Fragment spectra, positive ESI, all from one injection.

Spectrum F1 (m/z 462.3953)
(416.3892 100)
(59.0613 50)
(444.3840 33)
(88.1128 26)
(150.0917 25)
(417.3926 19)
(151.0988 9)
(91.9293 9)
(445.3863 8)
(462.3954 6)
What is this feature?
Ion formula C29H52NO3+; adduct and structure open. A better scan would help confirm this. RT = 7.4 min.
Peaks:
  m/z 88.1128 C5H14N+
  m/z 150.0917 C9H12NO+
  m/z 416.3892 C28H50NO+ loss of CH2O2
  m/z 444.3840 C29H50NO2+ loss of H2O
  m/z 462.3954 C29H52NO3+ precursor

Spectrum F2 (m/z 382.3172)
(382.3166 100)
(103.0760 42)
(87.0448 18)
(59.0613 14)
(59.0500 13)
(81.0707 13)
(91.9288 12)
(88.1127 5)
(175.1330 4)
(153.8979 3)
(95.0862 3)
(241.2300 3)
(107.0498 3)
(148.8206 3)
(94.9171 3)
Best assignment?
Candidate ion formulas, none certain: C20H40N5O2+ (78% of fragment height). Fragments with one fitting formula: 95.0862 C7H11+, 88.1127 C5H14N+, 87.0448 C4H7O2+, 81.0707 C6H9+, 59.0613 C2H7N2+, 59.0500 C3H7O+. RT = 7.4 min

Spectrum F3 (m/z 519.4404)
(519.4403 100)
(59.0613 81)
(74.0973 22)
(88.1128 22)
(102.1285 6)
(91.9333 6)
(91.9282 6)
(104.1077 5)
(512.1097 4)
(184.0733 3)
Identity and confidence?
Ion formula C31H60NaO4+; adduct and structure open. Another ion of the same compound would help confirm this. Much of the strong signal is not assigned to this ion. RT = 7.4 min

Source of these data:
Organism: Homo sapiens
Acquired on: Q-Exactive
Preparation in this study: Plasma lipid extraction; untargeted LC-MS lipidomics on Q-Exactive in positive ion mode.
Sample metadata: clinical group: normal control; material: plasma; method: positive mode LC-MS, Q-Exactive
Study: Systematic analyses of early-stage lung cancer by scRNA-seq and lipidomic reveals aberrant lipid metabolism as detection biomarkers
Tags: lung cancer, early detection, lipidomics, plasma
